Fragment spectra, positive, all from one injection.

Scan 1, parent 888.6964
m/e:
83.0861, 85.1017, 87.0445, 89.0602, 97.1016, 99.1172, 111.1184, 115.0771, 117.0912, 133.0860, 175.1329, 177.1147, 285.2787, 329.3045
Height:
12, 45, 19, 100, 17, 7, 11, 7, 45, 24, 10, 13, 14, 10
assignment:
C6H11+, C6H13+, C4H7O2+, C4H9O2+, C7H13+, C7H15+, -, -, C6H13O2+, C6H13O3+, C9H19O3+, C11H15NO+•, C18H37O2+, C20H41O3+
-> Ion C46H98NO14+, likely [M+NH4]+ of C46H94O14; structure open. Elutes at 376 s.

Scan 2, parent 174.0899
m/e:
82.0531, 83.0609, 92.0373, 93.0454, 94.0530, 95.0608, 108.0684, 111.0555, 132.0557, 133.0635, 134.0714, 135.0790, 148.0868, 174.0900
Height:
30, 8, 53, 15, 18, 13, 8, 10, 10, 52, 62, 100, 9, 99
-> By mass alone: 134.0714 C7H8N3+, 132.0557 C7H6N3+, 95.0608 C5H7N2+. Formula: undetermined. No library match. Elutes at 377 s.

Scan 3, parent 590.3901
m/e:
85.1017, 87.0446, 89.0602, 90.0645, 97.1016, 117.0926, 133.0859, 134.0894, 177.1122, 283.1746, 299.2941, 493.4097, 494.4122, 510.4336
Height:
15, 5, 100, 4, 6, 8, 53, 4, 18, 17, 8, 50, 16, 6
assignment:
C6H13+, C4H7O2+, C4H9O2+, -, C7H13+, -, C6H13O3+, -, C8H17O4+, C12H27O7+, C19H39O2+, C27H57O7+ (loss of H3NO3S), -, -
-> Best ion formula, uncertain: C27H60NO10S+. Elutes at 377 s.
Chance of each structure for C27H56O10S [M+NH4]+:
CCCCCCCCCCCCCCCOCCOCCOCCOCCOCCOCCOS(=O)(=O)O (0.49)
none of these (0.51)

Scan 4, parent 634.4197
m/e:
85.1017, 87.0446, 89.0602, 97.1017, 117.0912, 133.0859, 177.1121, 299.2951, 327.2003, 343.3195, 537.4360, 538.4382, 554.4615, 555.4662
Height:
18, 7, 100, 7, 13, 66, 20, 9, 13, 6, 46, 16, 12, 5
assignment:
C6H13+, C4H7O2+, C4H9O2+, C7H13+, C6H13O2+, C6H13O3+, C8H17O4+, C19H39O2+, -, C21H43O3+, C29H61O8+ (loss of H3NO3S), -, -, -
-> Ion C29H64NO11S+, likely [M+NH4]+ of C29H60O11S; structure open. Elutes at 378 s.
Chance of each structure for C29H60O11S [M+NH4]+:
CCCCCCCCCCCCCCCOCCOCCOCCOCCOCCOCCOCCOS(=O)(=O)O (in silico) (0.15)
none of these (0.85)

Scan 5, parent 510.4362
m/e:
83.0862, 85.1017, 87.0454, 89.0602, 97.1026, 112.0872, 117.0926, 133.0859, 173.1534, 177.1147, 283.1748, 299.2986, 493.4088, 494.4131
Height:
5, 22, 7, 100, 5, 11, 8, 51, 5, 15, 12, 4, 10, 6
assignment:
C6H11+, C6H13+, -, -, -, -, -, -, C10H21O2+, -, C12H27O7+, -, C27H57O7+ (loss of NH3), -
-> Tentatively CCCCCCCCCCCCCCCOCCOCCOCCOCCOCCOCCO or a related isomer (C27H56O7, [M+NH4]+). Class: Organooxygen compounds. Elutes at 378 s.
Chance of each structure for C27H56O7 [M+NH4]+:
CCCCCCCCCCCCCCCOCCOCCOCCOCCOCCOCCO (0.50)
none of these (0.50)

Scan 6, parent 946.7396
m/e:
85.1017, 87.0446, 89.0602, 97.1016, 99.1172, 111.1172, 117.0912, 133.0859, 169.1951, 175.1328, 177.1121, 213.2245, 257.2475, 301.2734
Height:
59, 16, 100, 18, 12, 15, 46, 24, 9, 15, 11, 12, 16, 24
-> By mass alone: 169.1951 C12H25+, 133.0859 C6H13O3+, 117.0912 C6H13O2+, 111.1172 C8H15+, 99.1172 C7H15+, 97.1016 C7H13+, 89.0602 C4H9O2+, 87.0446 C4H7O2+, 85.1017 C6H13+. Formula: undetermined. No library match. Elutes at 378 s.

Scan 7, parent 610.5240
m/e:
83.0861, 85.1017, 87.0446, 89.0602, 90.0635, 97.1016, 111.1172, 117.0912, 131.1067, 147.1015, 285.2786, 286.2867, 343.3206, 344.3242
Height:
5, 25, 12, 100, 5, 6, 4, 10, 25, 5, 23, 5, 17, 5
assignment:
C6H11+, C6H13+, C4H7O2+, -, -, C7H13+, C8H15+, C6H13O2+, C7H15O2+, C7H15O3+, C18H37O2+, -, -, -
-> Best ion formula, uncertain: C33H72NO8+. Elutes at 379 s.
Chance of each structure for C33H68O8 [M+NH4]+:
CCCCCCCCCCCCCCOCC(C)OCC(C)OCC(C)OCC(C)OCC(C)OCCOCCO (0.11)
CCCCCCCCCCCCCCOCCOCCOC(C)COC(C)COC(C)COC(C)COC(C)CO (in silico) (0.03)
none of these (0.86)

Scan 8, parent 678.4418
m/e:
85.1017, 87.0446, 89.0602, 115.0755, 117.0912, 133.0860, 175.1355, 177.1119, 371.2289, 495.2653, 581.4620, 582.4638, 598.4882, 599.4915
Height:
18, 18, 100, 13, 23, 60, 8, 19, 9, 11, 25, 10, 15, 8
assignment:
C6H13+, C4H7O2+, C4H9O2+, C6H11O2+, C6H13O2+, C6H13O3+, -, C8H17O4+, C16H35O9+, -, C31H65O9+ (loss of H3NO3S), -, -, -
-> Ion C31H68NO12S+, likely [M+NH4]+ of C31H64O12S; structure open. Elutes at 379 s.
Chance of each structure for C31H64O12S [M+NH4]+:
CCCCCCCCCCCCCCCOCCOCCOCCOCCOCCOCCOCCOCCOS(=O)(=O)O (in silico) (0.17)
none of these (0.83)

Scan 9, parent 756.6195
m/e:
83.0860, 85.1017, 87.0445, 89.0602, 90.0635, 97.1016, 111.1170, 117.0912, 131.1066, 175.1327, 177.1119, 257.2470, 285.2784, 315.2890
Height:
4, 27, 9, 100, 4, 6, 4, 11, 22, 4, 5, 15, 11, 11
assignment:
C6H11+, C6H13+, C4H7O2+, -, -, C7H13+, C8H15+, C6H13O2+, C7H15O2+, -, -, C16H33O2+, C18H37O2+, C19H39O3+
-> Ion C40H86NO11+, likely [M+NH4]+ of C40H82O11; structure open. Elutes at 380 s.
Chance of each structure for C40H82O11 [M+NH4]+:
CCCCCCCCCCCCCCOCCOCCOCCOCCOCCOCCOCCOCCOCCOCCOCCCCCC (in silico) (0.05)
CCCCCCCCCCCCCCOCC(C)OCC(C)OCC(C)OCC(C)OCC(C)OCC(C)OCCOCCOCCOCCO (0.05)
none of these (0.90)

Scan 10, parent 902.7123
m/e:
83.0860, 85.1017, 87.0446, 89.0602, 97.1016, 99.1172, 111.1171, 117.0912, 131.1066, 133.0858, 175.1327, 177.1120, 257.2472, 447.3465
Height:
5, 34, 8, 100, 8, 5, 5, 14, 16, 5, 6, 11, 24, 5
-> By mass alone: 133.0858 C6H13O3+, 131.1066 C7H15O2+, 117.0912 C6H13O2+, 111.1171 C8H15+, 97.1016 C7H13+, 89.0602 C4H9O2+, 87.0446 C4H7O2+, 85.1017 C6H13+, 83.0860 C6H11+. Formula: undetermined. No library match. Elutes at 381 s.

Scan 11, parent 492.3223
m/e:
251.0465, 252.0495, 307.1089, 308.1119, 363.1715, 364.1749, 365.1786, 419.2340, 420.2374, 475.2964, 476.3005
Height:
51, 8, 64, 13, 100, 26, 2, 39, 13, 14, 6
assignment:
C12H12O4P+, -, C16H20O4P+, -, C20H28O4P+, -, -, C24H36O4P+ (loss of C4H11N), -, C28H44O4P+ (loss of NH3), -
-> Tentatively bis(2,4-ditert-butylphenyl) hydrogen phosphate, CC(C)(C)c1ccc(OP(=O)(O)Oc2ccc(C(C)(C)C)cc2C(C)(C)C)c(C(C)(C)C)c1 (C28H43O4P, [M+NH4]+). Class: Organic phosphoric acids and derivatives. Elutes at 383 s.
Chance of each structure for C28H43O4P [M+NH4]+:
bis(2,4-ditert-butylphenyl) hydrogen phosphate, CC(C)(C)c1ccc(OP(=O)(O)Oc2ccc(C(C)(C)C)cc2C(C)(C)C)c(C(C)(C)C)c1 (0.64)
bis(2,6-ditert-butylphenyl) hydrogen phosphate, CC(C)(C)c1cccc(C(C)(C)C)c1OP(=O)(O)Oc1c(C(C)(C)C)cccc1C(C)(C)C (0.04)
bis(3,5-ditert-butylphenyl) hydrogen phosphate, CC(C)(C)c1cc(OP(=O)(O)Oc2cc(C(C)(C)C)cc(C(C)(C)C)c2)cc(C(C)(C)C)c1 (0.03)
none of these (0.29)

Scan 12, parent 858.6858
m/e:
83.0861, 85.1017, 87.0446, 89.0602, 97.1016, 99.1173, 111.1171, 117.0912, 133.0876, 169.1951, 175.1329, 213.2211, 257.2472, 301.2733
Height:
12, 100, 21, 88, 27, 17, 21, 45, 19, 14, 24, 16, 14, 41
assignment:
C6H11+, C6H13+, C4H7O2+, -, C7H13+, C7H15+, C8H15+, C6H13O2+, -, C12H25+, C9H19O3+, C14H29O+, C16H33O2+, C18H37O3+
-> Ion C45H96NO13+, likely [M+NH4]+ of C45H92O13; structure open. Elutes at 384 s.

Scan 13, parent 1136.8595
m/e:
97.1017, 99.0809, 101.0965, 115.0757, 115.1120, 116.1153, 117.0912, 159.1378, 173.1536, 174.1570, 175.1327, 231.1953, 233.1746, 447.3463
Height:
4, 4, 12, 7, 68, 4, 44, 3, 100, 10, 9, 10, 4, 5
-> By mass alone: 173.1536 C10H21O2+, 117.0912 C6H13O2+, 115.1120 C7H15O+, 115.0757 C6H11O2+, 101.0965 C6H13O+. Formula: undetermined. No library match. Elutes at 384 s.

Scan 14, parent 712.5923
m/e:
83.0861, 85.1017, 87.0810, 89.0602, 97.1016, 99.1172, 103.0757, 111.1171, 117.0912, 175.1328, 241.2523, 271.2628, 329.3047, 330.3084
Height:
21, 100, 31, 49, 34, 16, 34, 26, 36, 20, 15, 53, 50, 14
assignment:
C6H11+, C6H13+, C5H11O+, -, C7H13+, C7H15+, C5H11O2+, C8H15+, C6H13O2+, C9H19O3+, C16H33O+, C17H35O2+, C20H41O3+, -
-> Ion C38H82NO10+, likely [M+NH4]+ of C38H78O10; structure open. Elutes at 384 s.
Chance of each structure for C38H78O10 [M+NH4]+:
CCCCCCCCCCCCCCOCCOCCOCCOC(C)COC(C)COC(C)COC(C)COC(C)COC(C)CO (in silico) (0.08)
CCCCCCCCCCCCCCOCC(C)OCC(C)OCC(C)OCC(C)OCC(C)OCC(C)OCCOCCOCCO (0.06)
none of these (0.86)

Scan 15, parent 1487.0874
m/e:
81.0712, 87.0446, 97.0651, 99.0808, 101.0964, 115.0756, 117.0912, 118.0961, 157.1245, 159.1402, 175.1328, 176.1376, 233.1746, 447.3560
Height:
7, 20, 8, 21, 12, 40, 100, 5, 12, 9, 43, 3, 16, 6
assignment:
-, C4H7O2+, C6H9O+, C6H11O+, C6H13O+, C6H11O2+, C6H13O2+, -, -, -, C9H19O3+, -, C12H25O4+, -
-> Ion C75H156NO26+, likely [M+NH4]+ of C75H152O26; structure open. Elutes at 385 s.
Chance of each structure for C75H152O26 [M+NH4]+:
CC(O)COC(C)COC(C)COC(C)COC(C)COC(C)COC(C)COC(C)COC(C)COC(C)COC(C)COC(C)COC(C)COC(C)COC(C)COC(C)COC(C)COC(C)COC(C)COC(C)COC(C)COC(C)COC(C)COC(C)COC(C)CO (0.49)
none of these (0.51)

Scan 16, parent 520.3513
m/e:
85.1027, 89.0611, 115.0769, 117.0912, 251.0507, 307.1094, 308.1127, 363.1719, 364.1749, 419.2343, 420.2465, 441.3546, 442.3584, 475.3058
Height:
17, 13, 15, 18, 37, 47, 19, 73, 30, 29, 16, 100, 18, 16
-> Best ion formula, uncertain: C30H51NO4P+. Elutes at 387 s.

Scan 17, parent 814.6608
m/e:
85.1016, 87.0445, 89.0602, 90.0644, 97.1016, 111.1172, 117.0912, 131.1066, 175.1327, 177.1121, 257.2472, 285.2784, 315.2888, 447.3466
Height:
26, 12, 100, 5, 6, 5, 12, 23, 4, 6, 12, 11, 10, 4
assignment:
C6H13+, C4H7O2+, -, -, C7H13+, C8H15+, C6H13O2+, C7H15O2+, C9H19O3+, -, C16H33O2+, C18H37O2+, C19H39O3+, C28H47O4+
-> Tentatively CCCCCCCCCCCCCCCCCCOCCOCCOCCCCCOCCOCCOCCOCCOCCOCCOCCOCCO or a related isomer (C43H88O12, [M+NH4]+). Elutes at 388 s.

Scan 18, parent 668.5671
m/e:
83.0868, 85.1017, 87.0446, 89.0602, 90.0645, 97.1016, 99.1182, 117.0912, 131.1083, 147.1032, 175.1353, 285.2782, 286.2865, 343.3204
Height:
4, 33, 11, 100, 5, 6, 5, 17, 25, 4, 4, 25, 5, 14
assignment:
-, C6H13+, C4H7O2+, -, -, C7H13+, -, C6H13O2+, -, -, -, C18H37O2+, -, C21H43O3+
-> Best ion formula, uncertain: C36H78NO9+. Elutes at 389 s.

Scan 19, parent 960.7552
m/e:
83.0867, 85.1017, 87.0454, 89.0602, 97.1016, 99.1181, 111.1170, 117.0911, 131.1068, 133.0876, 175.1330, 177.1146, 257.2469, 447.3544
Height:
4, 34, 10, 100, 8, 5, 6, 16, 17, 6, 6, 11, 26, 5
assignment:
-, C6H13+, -, C4H9O2+, C7H13+, -, C8H15+, C6H13O2+, C7H15O2+, -, C9H19O3+, C11H15NO+•, C16H33O2+, -
-> Ion C50H106NO15+, likely [M+NH4]+ of C50H102O15; structure open. Class: Organooxygen compounds. Elutes at 390 s.
Chance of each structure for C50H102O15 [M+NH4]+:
CCCCCCCCCCCCOCCOCCOCCOCCOCCOCCOCCOCCOCCOCCOCCOCCOCCOCCOCCCCCCCCCC (in silico) (0.09)
CCCCCCCCCCCOCCOCCOCCOCCOCCOCCOCCOCCOCCOCCOCCOCCOCCOCCOCCCCCCCCCCC (0.03)
none of these (0.88)

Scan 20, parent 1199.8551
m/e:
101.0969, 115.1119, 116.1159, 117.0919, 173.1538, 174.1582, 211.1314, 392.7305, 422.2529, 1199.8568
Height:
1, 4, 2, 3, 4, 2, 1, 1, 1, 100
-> By mass alone: 173.1538 C10H21O2+, 115.1119 C7H15O+. Formula: undetermined. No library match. Elutes at 392 s.

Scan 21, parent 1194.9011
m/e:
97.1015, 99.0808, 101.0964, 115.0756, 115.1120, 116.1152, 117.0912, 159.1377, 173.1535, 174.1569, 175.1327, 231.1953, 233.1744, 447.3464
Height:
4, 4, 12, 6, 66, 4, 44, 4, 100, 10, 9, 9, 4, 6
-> By mass alone: 173.1535 C10H21O2+, 117.0912 C6H13O2+, 115.1120 C7H15O+, 115.0756 C6H11O2+, 101.0964 C6H13O+. Formula: undetermined. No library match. Elutes at 393 s.

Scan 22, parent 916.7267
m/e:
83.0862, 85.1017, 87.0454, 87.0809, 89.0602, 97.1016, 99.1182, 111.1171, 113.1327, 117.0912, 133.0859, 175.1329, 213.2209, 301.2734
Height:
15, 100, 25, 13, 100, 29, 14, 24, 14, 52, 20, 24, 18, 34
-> By mass alone: 133.0859 C6H13O3+, 117.0912 C6H13O2+, 113.1327 C8H17+, 111.1171 C8H15+, 97.1016 C7H13+, 89.0602 C4H9O2+, 87.0809 C5H11O+, 85.1017 C6H13+, 83.0862 C6H11+. Formula: undetermined. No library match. Elutes at 394 s.

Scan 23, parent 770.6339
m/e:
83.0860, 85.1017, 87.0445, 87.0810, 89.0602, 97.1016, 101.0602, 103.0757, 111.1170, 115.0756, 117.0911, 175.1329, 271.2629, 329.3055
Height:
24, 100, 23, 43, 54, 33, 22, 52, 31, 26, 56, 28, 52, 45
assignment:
C6H11+, C6H13+, C4H7O2+, C5H11O+, -, C7H13+, C5H9O2+, C5H11O2+, C8H15+, C6H11O2+, C6H13O2+, C9H19O3+, C17H35O2+, C20H41O3+
-> Best ion formula, uncertain: C41H88NO11+. Elutes at 394 s.

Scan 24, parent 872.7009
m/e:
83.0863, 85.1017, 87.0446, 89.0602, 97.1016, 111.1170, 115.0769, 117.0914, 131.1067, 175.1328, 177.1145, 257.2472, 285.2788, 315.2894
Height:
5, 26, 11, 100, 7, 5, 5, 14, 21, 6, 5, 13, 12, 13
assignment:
C6H11+, C6H13+, C4H7O2+, -, C7H13+, C8H15+, -, C6H13O2+, C7H15O2+, C9H19O3+, -, C16H33O2+, C18H37O2+, C19H39O3+
-> Ion C46H98NO13+, likely [M+NH4]+ of C46H94O13; structure open. Class: Organooxygen compounds. Elutes at 398 s.
Chance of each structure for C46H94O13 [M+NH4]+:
CCCCCCCCCCCCCCCCOCCOCCOCCOCCOCCOCCOCCOCCOCCOCCOCCOCCOCCCCCC (0.08)
CCCCCCCCCCCCCCCCOCC(C)OCC(C)OCC(C)OCC(C)OCC(C)OCC(C)OCCOCCOCCOCCOCCOCCO (in silico) (0.04)
none of these (0.88)

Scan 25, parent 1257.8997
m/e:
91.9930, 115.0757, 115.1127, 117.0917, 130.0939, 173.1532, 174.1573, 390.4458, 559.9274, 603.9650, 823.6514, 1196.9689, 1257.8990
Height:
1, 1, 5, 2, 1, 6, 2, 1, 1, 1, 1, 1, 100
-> By mass alone: 117.0917 C6H13O2+, 115.0757 C6H11O2+. Formula: undetermined. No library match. Elutes at 402 s.

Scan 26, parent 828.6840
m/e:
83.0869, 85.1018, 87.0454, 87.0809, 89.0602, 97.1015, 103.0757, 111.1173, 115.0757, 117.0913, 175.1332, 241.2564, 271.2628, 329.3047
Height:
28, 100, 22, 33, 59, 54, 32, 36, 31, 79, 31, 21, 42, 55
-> By mass alone: 117.0913 C6H13O2+, 115.0757 C6H11O2+, 111.1173 C8H15+, 103.0757 C5H11O2+, 97.1015 C7H13+, 89.0602 C4H9O2+, 87.0809 C5H11O+, 85.1018 C6H13+. Formula: undetermined. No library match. Elutes at 404 s.

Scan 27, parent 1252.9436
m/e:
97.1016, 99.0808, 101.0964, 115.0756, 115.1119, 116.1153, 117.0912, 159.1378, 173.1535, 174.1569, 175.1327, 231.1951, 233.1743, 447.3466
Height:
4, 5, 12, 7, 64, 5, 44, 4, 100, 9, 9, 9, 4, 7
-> By mass alone: 173.1535 C10H21O2+, 117.0912 C6H13O2+, 115.1119 C7H15O+, 115.0756 C6H11O2+, 101.0964 C6H13O+. Formula: undetermined. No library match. Elutes at 406 s.

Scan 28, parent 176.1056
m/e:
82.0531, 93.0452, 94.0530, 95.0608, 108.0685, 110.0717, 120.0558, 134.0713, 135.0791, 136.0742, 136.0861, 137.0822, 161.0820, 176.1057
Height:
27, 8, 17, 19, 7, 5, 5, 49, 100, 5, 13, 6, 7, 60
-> By mass alone: 161.0820 C8H9N4+, 137.0822 C6H9N4+, 134.0713 C7H8N3+, 120.0558 C6H6N3+. Formula: undetermined. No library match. Elutes at 406 s.

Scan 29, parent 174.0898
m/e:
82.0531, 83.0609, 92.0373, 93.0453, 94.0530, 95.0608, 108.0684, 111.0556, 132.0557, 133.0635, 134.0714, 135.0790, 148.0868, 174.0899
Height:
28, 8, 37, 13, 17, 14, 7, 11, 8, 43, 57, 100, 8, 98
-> By mass alone: 134.0714 C7H8N3+, 132.0557 C7H6N3+, 95.0608 C5H7N2+. Formula: undetermined. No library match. Elutes at 406 s.

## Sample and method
Listed for the study as a whole: Homo sapiens, environmental samples
Instrument: Orbitrap (Q-Exactive)
Study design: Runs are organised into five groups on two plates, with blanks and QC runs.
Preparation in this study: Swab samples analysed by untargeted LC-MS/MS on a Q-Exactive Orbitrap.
Sample: material: swab
